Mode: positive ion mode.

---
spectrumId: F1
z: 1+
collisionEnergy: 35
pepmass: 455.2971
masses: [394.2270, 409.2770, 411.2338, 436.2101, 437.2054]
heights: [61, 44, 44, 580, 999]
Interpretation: Tentative composition C21H45NO7P+. What was isolated is the M+1 isotope of that ion. RT 5025 s.

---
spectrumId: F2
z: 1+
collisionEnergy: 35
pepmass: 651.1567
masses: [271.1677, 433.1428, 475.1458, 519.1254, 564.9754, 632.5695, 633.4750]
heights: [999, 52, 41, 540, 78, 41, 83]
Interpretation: Ranked ion formulas (unconfirmed): C21H37N2O17P2+ (60% of fragment height). RT 5034 s.

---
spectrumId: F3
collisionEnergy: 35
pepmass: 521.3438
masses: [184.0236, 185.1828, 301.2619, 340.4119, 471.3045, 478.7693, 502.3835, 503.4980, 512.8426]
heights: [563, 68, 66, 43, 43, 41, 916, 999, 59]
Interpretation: Tentative composition C26H51NO7P+. What was isolated is the M+1 isotope of that ion. RT 5036 s.

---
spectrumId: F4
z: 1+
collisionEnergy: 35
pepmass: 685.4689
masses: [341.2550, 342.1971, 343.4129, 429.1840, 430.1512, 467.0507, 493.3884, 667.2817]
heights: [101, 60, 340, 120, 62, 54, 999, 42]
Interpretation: Tentative composition C41H65O8+. A better scan would help confirm this. (p = 0.83). RT 5116 s.
Peaks: 493.3884 C30H53O5+

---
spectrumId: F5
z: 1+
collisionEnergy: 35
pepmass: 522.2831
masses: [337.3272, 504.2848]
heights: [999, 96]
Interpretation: Tentative composition C24H45NO9P+. A better scan would help confirm this. Some main peaks are unassigned, so the spectrum may be mixed. RT 5046 s.

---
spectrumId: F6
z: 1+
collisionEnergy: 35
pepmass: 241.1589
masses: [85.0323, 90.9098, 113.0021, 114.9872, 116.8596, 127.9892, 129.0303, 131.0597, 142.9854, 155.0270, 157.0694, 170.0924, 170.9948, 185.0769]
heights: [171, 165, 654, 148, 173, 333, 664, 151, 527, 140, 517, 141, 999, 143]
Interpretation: Unknown. RT 4981 s.

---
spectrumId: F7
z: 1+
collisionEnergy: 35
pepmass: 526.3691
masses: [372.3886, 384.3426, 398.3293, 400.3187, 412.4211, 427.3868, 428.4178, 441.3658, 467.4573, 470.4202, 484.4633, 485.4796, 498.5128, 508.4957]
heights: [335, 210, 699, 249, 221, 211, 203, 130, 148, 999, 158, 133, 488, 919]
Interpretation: Tentative composition C26H57NO5PS+. Some main peaks are unassigned, so the spectrum may be mixed. RT 5218 s.

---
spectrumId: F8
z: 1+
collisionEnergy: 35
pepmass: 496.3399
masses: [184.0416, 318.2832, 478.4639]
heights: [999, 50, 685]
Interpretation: Tentative composition C24H51NO7P+. A better scan would help confirm this. Some main peaks are unassigned, so the spectrum may be mixed. RT 5169 s.

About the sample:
Listed for the study as a whole: Petroselinum crispum, blank sample
MS platform: LTQ-FT (Thermo Fisher Scientific)
Sample: organism: Petroselinum crispum; treatment: cultivation shelf grown; cultivar: Paramount; tissue: root
Project: LC-MS analysis of parsley
Accession: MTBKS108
